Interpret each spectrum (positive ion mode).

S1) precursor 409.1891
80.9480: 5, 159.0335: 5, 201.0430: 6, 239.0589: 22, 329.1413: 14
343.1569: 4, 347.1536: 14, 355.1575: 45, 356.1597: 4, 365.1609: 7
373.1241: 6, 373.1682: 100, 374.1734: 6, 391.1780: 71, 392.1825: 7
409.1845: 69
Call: Neutral losses: H2O to 391.1780, 2 H2O to 373.1682, 3 H2O to 355.1575. Elutes at 233 s.

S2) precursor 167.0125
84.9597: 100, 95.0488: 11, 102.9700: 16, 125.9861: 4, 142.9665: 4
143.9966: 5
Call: Likely inorganic or metal-containing ion. Confidence 0.80. Elutes at 235 s.

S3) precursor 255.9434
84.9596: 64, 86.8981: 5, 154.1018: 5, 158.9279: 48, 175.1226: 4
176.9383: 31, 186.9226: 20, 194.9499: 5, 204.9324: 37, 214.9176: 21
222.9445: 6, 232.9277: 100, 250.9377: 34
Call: Likely inorganic or metal-containing ion. Confidence 0.80. Elutes at 237 s.

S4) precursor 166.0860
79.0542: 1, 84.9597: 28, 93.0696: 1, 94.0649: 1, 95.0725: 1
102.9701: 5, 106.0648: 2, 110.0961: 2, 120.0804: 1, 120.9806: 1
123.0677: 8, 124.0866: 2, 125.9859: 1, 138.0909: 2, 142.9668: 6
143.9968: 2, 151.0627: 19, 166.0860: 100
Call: Likely formula C9H11NO2 ([M+H]+, ion C9H12NO2+). Elutes at 238 s.

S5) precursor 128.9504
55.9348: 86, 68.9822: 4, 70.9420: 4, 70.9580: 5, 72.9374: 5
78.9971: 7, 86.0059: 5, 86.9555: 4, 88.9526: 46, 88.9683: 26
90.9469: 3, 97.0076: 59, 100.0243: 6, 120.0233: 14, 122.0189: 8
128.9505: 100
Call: Likely inorganic or metal-containing ion. Confidence 0.80. Elutes at 238 s.

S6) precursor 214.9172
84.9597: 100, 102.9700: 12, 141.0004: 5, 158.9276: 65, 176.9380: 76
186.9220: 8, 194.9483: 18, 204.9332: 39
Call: Likely inorganic or metal-containing ion. Confidence 0.80. Elutes at 242 s.

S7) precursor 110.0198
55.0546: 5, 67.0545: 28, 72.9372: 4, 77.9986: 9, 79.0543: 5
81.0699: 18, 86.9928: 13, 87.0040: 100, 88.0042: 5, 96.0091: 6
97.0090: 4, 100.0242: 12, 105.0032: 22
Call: Likely magnesium adduct ion: MgC2H4N3O+. A better scan would help confirm this. Confidence 0.89. Elutes at 243 s.

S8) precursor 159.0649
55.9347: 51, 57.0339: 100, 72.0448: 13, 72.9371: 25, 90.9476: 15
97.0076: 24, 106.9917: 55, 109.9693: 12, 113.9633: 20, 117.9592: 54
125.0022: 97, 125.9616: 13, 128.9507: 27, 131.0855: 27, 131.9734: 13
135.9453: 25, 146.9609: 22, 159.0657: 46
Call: Ion formula probably C7H11O4+. A better scan would help confirm this. Elutes at 245 s.

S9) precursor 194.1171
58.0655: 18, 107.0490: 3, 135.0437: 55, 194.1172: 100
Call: [M]+ of C11H16NO2; best candidate, uncertain: (4-carboxyphenyl)methyl-trimethylazanium, C[N+](C)(C)Cc1ccc(C(=O)O)cc1. Confidence 0.58. Elutes at 246 s.
Ranked candidates for C11H16NO2 [M]+: (4-carboxyphenyl)methyl-trimethylazanium, C[N+](C)(C)Cc1ccc(C(=O)O)cc1, p=0.58; (3-carboxyphenyl)methyl-trimethylazanium, C[N+](C)(C)Cc1cccc(C(=O)O)c1, p=0.06; none of these, p=0.36
Peak formulas, by exact mass: 194.1172: precursor; 135.0437: C8H7O2+ loss of C3H9N; 107.0490: C7H7O+ loss of C4H9NO; 58.0655: C3H8N+

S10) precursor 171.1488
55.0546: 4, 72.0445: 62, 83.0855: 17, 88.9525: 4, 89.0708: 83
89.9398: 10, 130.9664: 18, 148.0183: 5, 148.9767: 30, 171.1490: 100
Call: [M+H]+ of C9H18N2O; best candidate, uncertain: 3-Cyclohexyl-1,1-dimethylurea, CN(C)C(=O)NC1CCCCC1. Confidence 0.58. Elutes at 249 s.
Ranked candidates for C9H18N2O [M+H]+: 3-Cyclohexyl-1,1-dimethylurea, CN(C)C(=O)NC1CCCCC1, p=0.58; none of these, p=0.42
Peak formulas, by exact mass: 171.1490: precursor; 89.0708: C3H9N2O+ loss of C6H10; 83.0855: C6H11+ loss of C3H8N2O; 72.0445: C3H6NO+ loss of C6H13N; 55.0546: C4H7+

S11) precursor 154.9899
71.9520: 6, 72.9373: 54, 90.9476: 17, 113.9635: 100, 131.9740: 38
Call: Likely inorganic or metal-containing ion. Confidence 0.80. Elutes at 254 s.

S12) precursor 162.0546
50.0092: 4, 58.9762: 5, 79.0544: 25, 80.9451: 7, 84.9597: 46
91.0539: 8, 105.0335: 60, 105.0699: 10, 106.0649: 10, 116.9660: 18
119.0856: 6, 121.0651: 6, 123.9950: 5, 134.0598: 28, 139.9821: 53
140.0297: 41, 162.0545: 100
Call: The ion is C9H8NO2+. Elutes at 255 s.

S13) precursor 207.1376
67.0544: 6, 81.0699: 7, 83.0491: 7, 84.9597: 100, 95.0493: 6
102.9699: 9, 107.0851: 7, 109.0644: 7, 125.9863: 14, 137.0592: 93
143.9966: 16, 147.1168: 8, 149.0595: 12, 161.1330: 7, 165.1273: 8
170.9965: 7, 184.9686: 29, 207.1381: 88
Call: Ion formula probably C13H19O2+. Elutes at 255 s.

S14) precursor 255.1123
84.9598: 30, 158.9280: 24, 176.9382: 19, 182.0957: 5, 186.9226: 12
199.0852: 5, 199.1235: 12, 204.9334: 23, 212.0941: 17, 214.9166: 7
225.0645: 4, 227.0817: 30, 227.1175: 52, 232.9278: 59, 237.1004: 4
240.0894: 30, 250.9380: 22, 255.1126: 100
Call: The ion is C15H15N2O2+. A better scan would help confirm this. Elutes at 259 s.

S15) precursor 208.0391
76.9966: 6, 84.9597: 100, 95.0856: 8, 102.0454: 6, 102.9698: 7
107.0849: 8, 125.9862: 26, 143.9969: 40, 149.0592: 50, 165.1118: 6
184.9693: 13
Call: Likely inorganic or metal-containing ion. Confidence 0.80. Elutes at 259 s.

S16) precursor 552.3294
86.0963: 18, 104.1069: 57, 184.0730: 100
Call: A weak lead: LPC 18:2;O2, C26H50NO9P, [M+H]+. Confidence 0.91. Elutes at 260 s.
Peak formulas, by exact mass: 184.0730: C5H15NO4P+; 104.1069: C5H14NO+; 86.0963: C5H12N+

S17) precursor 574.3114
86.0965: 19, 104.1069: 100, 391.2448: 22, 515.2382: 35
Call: A weak lead: LPC 18:2;O2, C26H50NO9P, [M+Na]+. Confidence 0.80. Elutes at 260 s.
Peak formulas, by exact mass: 515.2382: C23H41NaO9P+ loss of C3H9N; 391.2448: C21H36NaO5+; 104.1069: C5H14NO+; 86.0965: C5H12N+

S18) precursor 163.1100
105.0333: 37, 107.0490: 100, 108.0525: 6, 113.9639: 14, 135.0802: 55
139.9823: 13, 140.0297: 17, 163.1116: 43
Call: Likely formula C11H14O ([M+H]+, ion C11H15O+). Confidence 0.87. Elutes at 261 s.
Peak formulas, by exact mass: 163.1116: precursor; 135.0802: C9H11O+ loss of C2H4; 107.0490: C7H7O+ loss of C4H8; 105.0333: C7H5O+ loss of C4H10

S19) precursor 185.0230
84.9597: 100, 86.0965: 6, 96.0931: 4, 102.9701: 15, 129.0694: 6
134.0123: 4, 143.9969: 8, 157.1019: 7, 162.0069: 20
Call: Likely calcium adduct ion: CaC5H9N2O3+. Confidence 0.93. Elutes at 265 s.

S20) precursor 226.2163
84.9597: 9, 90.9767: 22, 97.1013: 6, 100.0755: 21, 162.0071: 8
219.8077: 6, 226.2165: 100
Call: The ion is C14H28NO+. A better scan would help confirm this. Elutes at 266 s.

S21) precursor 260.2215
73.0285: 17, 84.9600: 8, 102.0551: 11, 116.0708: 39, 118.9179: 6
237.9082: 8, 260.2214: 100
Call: Likely CCCCCCCCCCNC(C(=O)O)C(C)O or a close isomer (C14H29NO3, [M+H]+). Confidence 0.73. Elutes at 268 s.
Ranked candidates for C14H29NO3 [M+H]+: CCCCCCCCCCNC(C(=O)O)C(C)O, p=0.41; CCCCCCCCC(C)NC(C(=O)O)C(C)O, p=0.04; none of these, p=0.55
Peak formulas, by exact mass: 260.2214: precursor; 116.0708: C5H10NO2+; 102.0551: C4H8NO2+; 73.0285: C3H5O2+

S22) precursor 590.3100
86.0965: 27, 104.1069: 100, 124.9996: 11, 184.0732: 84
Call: Ion formula probably C28H49NO10P+. Confidence 0.75. Elutes at 269 s.
Peak formulas, by exact mass: 184.0732: C5H15NO4P+; 124.9996: C2H6O4P+; 104.1069: C5H14NO+; 86.0965: C5H12N+

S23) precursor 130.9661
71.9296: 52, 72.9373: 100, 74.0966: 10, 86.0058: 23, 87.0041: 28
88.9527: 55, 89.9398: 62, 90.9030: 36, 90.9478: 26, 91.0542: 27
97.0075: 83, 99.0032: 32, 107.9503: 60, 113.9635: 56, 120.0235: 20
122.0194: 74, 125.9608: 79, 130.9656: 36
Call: Likely iron adduct ion: FeC2H5NO2+. Confidence 0.97. Elutes at 270 s.

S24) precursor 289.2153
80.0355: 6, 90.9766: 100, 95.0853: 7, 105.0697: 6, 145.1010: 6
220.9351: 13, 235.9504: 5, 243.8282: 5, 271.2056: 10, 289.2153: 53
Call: Ion formula probably C19H29O2+. A better scan would help confirm this. Much of the strong signal is not assigned to this ion. Elutes at 272 s.

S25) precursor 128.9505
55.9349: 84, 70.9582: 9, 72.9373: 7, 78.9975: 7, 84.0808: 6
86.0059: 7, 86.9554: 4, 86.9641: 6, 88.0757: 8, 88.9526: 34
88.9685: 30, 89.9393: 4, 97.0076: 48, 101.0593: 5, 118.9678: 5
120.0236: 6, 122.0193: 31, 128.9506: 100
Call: Likely inorganic or metal-containing ion. Confidence 0.80. Elutes at 272 s.

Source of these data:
Species: Mus musculus
Mass spectrometer: Q Exactive
Preparation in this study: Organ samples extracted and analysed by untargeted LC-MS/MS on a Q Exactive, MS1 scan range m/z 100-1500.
Sex: female
Material: lung
Title: ABX 3D Mouse Plates 22-28
